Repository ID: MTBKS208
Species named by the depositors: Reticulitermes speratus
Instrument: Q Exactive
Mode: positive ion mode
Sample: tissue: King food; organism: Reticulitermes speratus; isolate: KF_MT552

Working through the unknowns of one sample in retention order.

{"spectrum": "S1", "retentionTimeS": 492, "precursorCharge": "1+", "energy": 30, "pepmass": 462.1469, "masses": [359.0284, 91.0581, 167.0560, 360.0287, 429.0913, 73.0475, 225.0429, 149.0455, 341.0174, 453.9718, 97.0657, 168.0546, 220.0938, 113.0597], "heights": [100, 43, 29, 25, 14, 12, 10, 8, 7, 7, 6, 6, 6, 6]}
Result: Reads as siloxane background ion.

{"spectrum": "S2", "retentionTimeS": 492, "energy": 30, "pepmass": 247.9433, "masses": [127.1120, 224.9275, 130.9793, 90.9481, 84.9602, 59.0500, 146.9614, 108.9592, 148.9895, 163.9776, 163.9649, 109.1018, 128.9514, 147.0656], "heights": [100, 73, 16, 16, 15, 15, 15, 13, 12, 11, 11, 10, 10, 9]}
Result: Formula: undetermined. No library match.

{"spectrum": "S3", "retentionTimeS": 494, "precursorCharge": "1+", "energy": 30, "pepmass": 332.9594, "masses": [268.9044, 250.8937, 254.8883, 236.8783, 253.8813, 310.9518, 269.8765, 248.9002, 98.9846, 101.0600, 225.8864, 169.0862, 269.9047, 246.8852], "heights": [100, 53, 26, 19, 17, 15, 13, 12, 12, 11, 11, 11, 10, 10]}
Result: Reads as inorganic or metal-containing ion.

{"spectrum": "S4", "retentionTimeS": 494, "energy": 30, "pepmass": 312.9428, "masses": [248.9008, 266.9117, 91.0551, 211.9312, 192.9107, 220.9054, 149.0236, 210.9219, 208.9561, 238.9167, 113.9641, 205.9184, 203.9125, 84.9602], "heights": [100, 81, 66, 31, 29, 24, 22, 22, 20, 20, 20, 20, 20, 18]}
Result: Reads as inorganic or metal-containing ion.

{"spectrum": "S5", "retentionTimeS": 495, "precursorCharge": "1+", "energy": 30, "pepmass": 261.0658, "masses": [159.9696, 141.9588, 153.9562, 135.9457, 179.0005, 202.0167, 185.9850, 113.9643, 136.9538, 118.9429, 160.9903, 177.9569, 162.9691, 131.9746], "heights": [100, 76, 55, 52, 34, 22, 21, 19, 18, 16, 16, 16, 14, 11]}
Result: Likely iron adduct ion: FeC9H19NO4+.

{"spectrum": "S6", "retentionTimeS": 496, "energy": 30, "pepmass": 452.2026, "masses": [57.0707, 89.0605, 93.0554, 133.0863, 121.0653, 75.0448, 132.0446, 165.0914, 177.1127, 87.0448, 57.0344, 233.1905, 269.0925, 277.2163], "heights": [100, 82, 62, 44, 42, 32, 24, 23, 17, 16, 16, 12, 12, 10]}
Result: Likely formula C21H26N2O8 ([M+NH4]+, ion C21H30N3O8+). Likely class: Benzene and substituted derivatives. A better scan would help confirm this. The spectrum may be mixed.
Fragment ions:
- 57.0344 = C3H5O+
- 57.0707 = C4H9+
- 75.0448 = C3H7O2+
- 87.0448 = C4H7O2+
- 89.0605 = C4H9O2+
- 93.0554 = C3H9O3+
- 121.0653 = C8H9O+
- 132.0446 = C8H6NO+
- 133.0863 = C6H13O3+
- 165.0914 = C10H13O2+
- 177.1127 = C8H17O4+
- 233.1905 = C16H25O+
- 277.2163 = C18H29O2+
Chance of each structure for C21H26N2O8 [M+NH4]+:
- O=C(Nc1ccc(Cc2ccc(NC(=O)OCC(O)CO)cc2)cc1)OCC(O)CO (in silico) 17%
- O=C(Nc1ccc(Cc2ccc(NC(=O)OC(CO)CO)cc2)cc1)OC(CO)CO 5%
- none of these 78%

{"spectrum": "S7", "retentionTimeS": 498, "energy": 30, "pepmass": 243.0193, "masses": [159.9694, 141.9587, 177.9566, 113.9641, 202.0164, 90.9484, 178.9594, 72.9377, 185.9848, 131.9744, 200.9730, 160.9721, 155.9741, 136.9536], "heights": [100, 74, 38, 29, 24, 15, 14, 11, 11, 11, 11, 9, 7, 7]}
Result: Reads as inorganic or metal-containing ion.

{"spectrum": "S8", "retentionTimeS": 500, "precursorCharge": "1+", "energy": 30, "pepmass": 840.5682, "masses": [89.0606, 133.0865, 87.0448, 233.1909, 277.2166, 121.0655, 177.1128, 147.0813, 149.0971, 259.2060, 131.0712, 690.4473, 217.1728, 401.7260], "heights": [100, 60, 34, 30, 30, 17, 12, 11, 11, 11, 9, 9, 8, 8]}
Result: Likely formula C42H78O15 ([M+NH4]+, ion C42H82NO15+).
Fragment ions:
- 87.0448 = C4H7O2+
- 89.0606 = C4H9O2+
- 121.0655 = C8H9O+
- 131.0712 = C6H11O3+
- 133.0865 = C6H13O3+
- 147.0813 = C10H11O+
- 149.0971 = C10H13O+
- 177.1128 = C8H17O4+
- 233.1909 = C16H25O+
- 259.2060 = C18H27O+
- 277.2166 = C18H29O2+
Chance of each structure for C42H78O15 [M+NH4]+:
- Triton X-100.14, CC(C)(C)CC(C)(C)c1ccc(OCCOCCOCCOCCOCCOCCOCCOCCOCCOCCOCCOCCOCCOCCO)cc1 30%
- CCCCCCCCc1ccc(OCCOCCOCCOCCOCCOCCOCCOCCOCCOCCOCCOCCOCCOCCO)cc1 15%
- none of these 55%

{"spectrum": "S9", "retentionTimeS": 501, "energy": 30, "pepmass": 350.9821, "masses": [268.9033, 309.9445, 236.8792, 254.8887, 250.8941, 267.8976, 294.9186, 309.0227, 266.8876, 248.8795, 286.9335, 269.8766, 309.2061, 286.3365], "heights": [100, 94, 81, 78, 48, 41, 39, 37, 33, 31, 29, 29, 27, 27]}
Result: Reads as inorganic or metal-containing ion.

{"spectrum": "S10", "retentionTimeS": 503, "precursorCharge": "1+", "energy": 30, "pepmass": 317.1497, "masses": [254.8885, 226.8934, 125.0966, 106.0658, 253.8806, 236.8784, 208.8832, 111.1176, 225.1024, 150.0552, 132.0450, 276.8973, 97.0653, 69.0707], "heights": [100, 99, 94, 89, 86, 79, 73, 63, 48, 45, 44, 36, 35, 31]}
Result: Ion formula probably C17H21N2O4+. The call may need more than this one scan. Much of the strong signal is not assigned to this ion. The spectrum may be mixed.

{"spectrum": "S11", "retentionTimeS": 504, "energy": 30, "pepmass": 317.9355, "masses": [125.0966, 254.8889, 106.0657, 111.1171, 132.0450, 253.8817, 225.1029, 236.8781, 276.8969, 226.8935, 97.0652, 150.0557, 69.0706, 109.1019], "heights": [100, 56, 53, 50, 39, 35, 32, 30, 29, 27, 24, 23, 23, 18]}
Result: Formula: undetermined. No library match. The spectrum may be mixed.

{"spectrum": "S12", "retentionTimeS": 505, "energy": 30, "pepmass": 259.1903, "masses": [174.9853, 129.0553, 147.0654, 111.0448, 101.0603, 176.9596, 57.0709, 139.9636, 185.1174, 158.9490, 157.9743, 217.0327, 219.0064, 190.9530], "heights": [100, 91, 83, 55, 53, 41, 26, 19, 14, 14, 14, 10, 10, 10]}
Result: Likely formula C14H26O4 ([M+H]+, ion C14H27O4+). Likely class: Fatty Acyls. A better scan would help confirm this. The spectrum may be mixed.
Fragment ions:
- 57.0709 = C4H9+
- 101.0603 = C5H9O2+
- 111.0448 = C6H7O2+
- 129.0553 = C6H9O3+
- 147.0654 = C6H11O4+
- 185.1174 = C10H17O3+ loss of C4H10O
Chance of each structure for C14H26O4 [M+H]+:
- Diisobutyl adipate, CC(C)COC(=O)CCCCC(=O)OCC(C)C 44%
- dibutyladipate, CCCCOC(=O)CCCCC(=O)OCCCC 11%
- none of these 45%

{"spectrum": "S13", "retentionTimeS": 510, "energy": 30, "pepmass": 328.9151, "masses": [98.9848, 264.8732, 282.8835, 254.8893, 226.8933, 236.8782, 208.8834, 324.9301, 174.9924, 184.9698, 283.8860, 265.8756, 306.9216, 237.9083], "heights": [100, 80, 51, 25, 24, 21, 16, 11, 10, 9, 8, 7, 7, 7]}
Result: Reads as inorganic or metal-containing ion.

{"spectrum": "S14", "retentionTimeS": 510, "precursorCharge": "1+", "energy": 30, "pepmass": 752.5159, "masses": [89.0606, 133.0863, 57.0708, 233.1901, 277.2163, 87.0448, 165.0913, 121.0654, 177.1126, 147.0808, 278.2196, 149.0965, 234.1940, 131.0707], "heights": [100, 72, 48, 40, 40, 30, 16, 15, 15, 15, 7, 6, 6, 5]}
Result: [M+NH4]+ of C38H70O13, probably CC(C)(C)CC(C)(C)c1ccc(OCCOCCOCCOCCOCCOCCOCCOCCOCCOCCOCCOCCO)cc1. Likely class: Benzene and substituted derivatives.
Fragment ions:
- 57.0708 = C4H9+ (piece *C(C)(C)C)
- 87.0448 = C4H7O2+
- 89.0606 = C4H9O2+ (piece *CCOCCO)
- 121.0654 = C8H9O+
- 131.0707 = C6H11O3+
- 133.0863 = C6H13O3+ (piece *CCOCCOCCO)
- 147.0808 = C10H11O+
- 149.0965 = C10H13O+
- 165.0913 = C10H13O2+
- 177.1126 = C8H17O4+ (piece *CCOCCOCCOCCO)
- 233.1901 = C16H25O+ (piece *CCOc1ccc(C(C)(C)CC(C)(C)C)cc1)
- 277.2163 = C18H29O2+ (piece *CCOCCOc1ccc(C(C)(C)CC(C)(C)C)cc1)
Chance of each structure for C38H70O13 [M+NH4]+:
- CC(C)(C)CC(C)(C)c1ccc(OCCOCCOCCOCCOCCOCCOCCOCCOCCOCCOCCOCCO)cc1 75%
- CCCCCCCCc1ccc(OCCOCCOCCOCCOCCOCCOCCOCCOCCOCCOCCOCCO)cc1 4%
- none of these 21%

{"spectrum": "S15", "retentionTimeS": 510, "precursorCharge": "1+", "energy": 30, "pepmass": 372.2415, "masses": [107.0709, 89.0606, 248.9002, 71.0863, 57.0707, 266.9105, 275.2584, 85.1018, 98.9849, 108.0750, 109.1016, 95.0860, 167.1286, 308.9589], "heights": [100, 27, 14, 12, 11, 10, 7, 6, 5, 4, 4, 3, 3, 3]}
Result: [M+NH4]+ of C16H34O6S; a weak lead is 2-(2-dodecoxyethoxy)ethyl hydrogen sulfate, CCCCCCCCCCCCOCCOCCOS(=O)(=O)O or something close to it.
Fragment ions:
- 57.0707 = C4H9+
- 71.0863 = C5H11+
- 85.1018 = C6H13+
- 89.0606 = C4H9O2+
- 107.0709 = C4H11O3+
- 275.2584 = C16H35O3+ loss of H3NO3S
Chance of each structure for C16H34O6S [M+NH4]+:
- 2-(2-dodecoxyethoxy)ethyl hydrogen sulfate, CCCCCCCCCCCCOCCOCCOS(=O)(=O)O 61%
- none of these 39%

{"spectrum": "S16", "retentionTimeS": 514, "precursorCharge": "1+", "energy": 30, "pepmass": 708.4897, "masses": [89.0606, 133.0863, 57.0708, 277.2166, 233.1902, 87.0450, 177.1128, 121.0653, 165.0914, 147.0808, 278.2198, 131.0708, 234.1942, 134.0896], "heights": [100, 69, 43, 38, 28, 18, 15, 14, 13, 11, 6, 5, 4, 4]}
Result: [M+NH4]+ of C36H66O12, probably Octoxynol-11, CC(C)(C)CC(C)(C)c1ccc(OCCOCCOCCOCCOCCOCCOCCOCCOCCOCCOCCO)cc1. Likely class: Benzene and substituted derivatives.
Fragment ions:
- 57.0708 = C4H9+ (piece *C(C)(C)C)
- 87.0450 = C4H7O2+
- 89.0606 = C4H9O2+ (piece *CCOCCO)
- 121.0653 = C8H9O+
- 131.0708 = C6H11O3+
- 133.0863 = C6H13O3+ (piece *CCOCCOCCO)
- 147.0808 = C10H11O+
- 165.0914 = C10H13O2+
- 177.1128 = C8H17O4+ (piece *CCOCCOCCOCCO)
- 233.1902 = C16H25O+ (piece *CCOc1ccc(C(C)(C)CC(C)(C)C)cc1)
- 277.2166 = C18H29O2+ (piece *CCOCCOc1ccc(C(C)(C)CC(C)(C)C)cc1)
Chance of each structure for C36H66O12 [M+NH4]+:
- Octoxynol-11, CC(C)(C)CC(C)(C)c1ccc(OCCOCCOCCOCCOCCOCCOCCOCCOCCOCCOCCO)cc1 76%
- CCCCCCCCc1ccc(OCCOCCOCCOCCOCCOCCOCCOCCOCCOCCOCCO)cc1 3%
- none of these 21%

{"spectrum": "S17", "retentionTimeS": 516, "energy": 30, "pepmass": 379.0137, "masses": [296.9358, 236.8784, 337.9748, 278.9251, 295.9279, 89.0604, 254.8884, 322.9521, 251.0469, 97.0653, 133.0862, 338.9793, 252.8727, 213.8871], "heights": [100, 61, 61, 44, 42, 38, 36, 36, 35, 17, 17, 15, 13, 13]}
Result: Reads as inorganic or metal-containing ion.

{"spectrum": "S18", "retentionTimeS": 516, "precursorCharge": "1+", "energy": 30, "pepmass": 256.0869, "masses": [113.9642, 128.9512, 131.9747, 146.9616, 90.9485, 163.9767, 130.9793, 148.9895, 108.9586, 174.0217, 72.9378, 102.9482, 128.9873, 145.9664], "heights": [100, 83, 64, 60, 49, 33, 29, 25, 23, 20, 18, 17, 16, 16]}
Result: Likely iron adduct ion: FeC10H20N2O2+.

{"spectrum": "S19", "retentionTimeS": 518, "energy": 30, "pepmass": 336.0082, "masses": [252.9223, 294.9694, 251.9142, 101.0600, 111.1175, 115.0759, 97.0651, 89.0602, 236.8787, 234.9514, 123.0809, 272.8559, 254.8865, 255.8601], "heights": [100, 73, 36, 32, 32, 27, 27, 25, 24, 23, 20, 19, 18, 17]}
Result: Reads as metal adduct ion. The spectrum may be mixed.

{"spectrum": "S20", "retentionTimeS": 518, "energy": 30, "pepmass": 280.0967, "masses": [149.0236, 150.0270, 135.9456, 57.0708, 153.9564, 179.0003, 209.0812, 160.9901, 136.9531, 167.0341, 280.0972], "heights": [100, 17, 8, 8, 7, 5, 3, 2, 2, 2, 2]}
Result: Formula candidates: C17H14NO3+ (score 0.49, explains 32%). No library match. The spectrum may be mixed.

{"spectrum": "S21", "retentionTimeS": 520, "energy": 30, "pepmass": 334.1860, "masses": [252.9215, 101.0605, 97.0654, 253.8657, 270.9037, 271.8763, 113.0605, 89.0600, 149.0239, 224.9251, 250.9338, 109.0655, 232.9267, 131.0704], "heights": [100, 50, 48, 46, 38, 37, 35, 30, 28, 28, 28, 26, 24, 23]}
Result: Ion formula probably C15H28NO7+. The call may need more than this one scan. Much of the strong signal is not assigned to this ion.

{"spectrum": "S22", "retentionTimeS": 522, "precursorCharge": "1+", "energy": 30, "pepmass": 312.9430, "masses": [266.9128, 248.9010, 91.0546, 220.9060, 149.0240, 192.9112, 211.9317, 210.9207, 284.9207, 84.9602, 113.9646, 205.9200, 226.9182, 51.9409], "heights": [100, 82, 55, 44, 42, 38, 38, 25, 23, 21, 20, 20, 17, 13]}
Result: Reads as inorganic or metal-containing ion.

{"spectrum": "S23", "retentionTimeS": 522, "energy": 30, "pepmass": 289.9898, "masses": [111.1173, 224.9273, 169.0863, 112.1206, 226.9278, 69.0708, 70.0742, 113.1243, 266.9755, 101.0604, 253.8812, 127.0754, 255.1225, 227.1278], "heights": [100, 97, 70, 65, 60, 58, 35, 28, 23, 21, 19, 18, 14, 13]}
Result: Formula: undetermined. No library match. The spectrum may be mixed.

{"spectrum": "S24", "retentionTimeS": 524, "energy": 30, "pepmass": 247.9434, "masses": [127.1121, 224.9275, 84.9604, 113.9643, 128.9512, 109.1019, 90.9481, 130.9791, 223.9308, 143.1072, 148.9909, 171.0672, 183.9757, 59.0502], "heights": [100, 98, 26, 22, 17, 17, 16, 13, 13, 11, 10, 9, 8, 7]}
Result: Likely iron adduct ion: FeC6H8O5S+.

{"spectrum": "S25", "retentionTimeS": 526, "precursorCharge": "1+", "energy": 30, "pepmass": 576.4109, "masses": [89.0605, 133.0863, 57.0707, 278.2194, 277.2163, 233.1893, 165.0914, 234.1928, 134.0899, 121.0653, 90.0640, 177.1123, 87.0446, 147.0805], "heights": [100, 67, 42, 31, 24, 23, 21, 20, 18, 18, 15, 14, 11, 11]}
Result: [M+NH4]+ of C30H54O9, probably Anapoe-X-114, CC(C)(C)CC(C)(C)c1ccc(OCCOCCOCCOCCOCCOCCOCCOCCO)cc1. Likely class: Benzene and substituted derivatives.
Fragment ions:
- 57.0707 = C4H9+ (piece *C(C)(C)C)
- 87.0446 = C4H7O2+
- 89.0605 = C4H9O2+ (piece *CCOCCO)
- 121.0653 = C8H9O+
- 133.0863 = C6H13O3+ (piece *CCOCCOCCO)
- 147.0805 = C10H11O+
- 165.0914 = C10H13O2+
- 177.1123 = C8H17O4+ (piece *CCOCCOCCOCCO)
- 277.2163 = C18H29O2+ (piece *CCOCCOc1ccc(C(C)(C)CC(C)(C)C)cc1)
Chance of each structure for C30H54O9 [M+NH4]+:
- Anapoe-X-114, CC(C)(C)CC(C)(C)c1ccc(OCCOCCOCCOCCOCCOCCOCCOCCO)cc1 71%
- none of these 29%

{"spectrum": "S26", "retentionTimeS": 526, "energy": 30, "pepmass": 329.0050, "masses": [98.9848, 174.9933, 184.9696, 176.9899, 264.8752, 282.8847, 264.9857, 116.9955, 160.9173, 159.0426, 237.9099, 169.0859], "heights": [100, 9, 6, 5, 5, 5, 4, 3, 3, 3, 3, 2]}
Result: Reads as inorganic or metal-containing ion. A better scan would help confirm this. The spectrum may be mixed.

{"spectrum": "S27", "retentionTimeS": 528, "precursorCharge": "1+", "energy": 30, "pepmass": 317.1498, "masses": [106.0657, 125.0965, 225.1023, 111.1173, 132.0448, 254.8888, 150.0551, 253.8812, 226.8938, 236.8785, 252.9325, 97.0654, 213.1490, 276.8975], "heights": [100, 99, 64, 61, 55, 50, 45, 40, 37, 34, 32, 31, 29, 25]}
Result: Formula candidates: C17H21N2O4+ (score 0.73, explains 60%). If right, neutral C17H20N2O4, [M+H]+. Under C17H21N2O4+: assigned ions: 225.1023 C14H13N2O+, 150.0551 C8H8NO2+, 132.0448 C8H6NO+, 125.0965 C8H13O+, 111.1173 C8H15+, 106.0657 C7H8N+, 97.0654 C6H9O+. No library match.

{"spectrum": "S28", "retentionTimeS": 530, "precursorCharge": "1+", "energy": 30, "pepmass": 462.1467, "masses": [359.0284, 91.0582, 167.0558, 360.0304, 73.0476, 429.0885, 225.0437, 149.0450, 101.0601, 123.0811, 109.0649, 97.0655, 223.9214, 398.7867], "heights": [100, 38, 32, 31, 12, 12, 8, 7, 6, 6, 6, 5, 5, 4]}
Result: Reads as siloxane background ion.

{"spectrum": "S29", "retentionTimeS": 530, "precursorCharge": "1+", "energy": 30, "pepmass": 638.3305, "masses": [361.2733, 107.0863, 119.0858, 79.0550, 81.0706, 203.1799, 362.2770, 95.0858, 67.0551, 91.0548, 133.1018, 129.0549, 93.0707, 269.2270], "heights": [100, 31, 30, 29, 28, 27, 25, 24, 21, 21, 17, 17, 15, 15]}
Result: The ion is C29H53NO12P+. Likely class: Glycerophospholipids.
Fragment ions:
- 67.0551 = C5H7+
- 79.0550 = C6H7+
- 81.0706 = C6H9+
- 91.0548 = C7H7+
- 93.0707 = C7H9+
- 95.0858 = C7H11+
- 107.0863 = C8H11+
- 119.0858 = C9H11+
- 129.0549 = C6H9O3+
- 133.1018 = C10H13+
- 203.1799 = C15H23+
- 269.2270 = C20H29+
